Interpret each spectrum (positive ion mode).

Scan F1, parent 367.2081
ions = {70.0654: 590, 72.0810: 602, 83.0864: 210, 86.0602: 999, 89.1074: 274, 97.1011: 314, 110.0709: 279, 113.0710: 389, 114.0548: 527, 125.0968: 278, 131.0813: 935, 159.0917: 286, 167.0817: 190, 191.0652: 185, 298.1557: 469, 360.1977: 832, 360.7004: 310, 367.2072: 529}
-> Low-mass fragments fit 159.0917 C10H11N2+, 131.0813 C5H11N2O2+, 125.0968 C8H13O+, 114.0548 C5H8NO2+, 113.0710 C5H9N2O+, 110.0709 C5H8N3+, 97.1011 C7H13+, 89.1074 C4H13N2+, 86.0602 C4H8NO+, 83.0864 C6H11+, 72.0810 C4H10N+, 70.0654 C4H8N+. Observed at 3.3 min.

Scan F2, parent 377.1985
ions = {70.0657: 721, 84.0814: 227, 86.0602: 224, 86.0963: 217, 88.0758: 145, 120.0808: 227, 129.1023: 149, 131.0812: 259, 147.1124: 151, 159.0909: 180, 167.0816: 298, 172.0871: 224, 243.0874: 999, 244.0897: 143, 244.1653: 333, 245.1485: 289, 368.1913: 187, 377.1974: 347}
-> Low-mass fragments fit 147.1124 C6H15N2O2+, 131.0812 C5H11N2O2+, 120.0808 C8H10N+, 88.0758 C4H10NO+, 86.0963 C5H12N+, 86.0602 C4H8NO+, 84.0814 C5H10N+, 70.0657 C4H8N+. Observed at 3.3 min.

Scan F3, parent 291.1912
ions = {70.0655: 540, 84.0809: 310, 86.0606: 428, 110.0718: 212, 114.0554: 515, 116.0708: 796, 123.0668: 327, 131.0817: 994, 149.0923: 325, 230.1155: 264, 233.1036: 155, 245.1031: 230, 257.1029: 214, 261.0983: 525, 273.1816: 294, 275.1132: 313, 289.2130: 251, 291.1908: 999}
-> Likely formula C13H26N2O5 ([M+H]+, ion C13H27N2O5+). Observed at 3.3 min.
Peak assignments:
  70.0655: C4H8N+
  84.0809: C5H10N+
  86.0606: C4H8NO+
  114.0554: C5H8NO2+ (C8H19NO3 lost)
  116.0708: C5H10NO2+ (C8H17NO3 lost)
  131.0817: C5H11N2O2+ (C8H16O3 lost)
  149.0923: C5H13N2O3+ (C8H14O2 lost)
  273.1816: C13H25N2O4+ (H2O lost)
  291.1908: C13H27N2O5+ (precursor)

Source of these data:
Organism: Burkholderia
Instrument: impact
Time: 48 h
Extract: solid-phase extraction
Medium: LB
Data set: Burkholderia trimethoprim LB
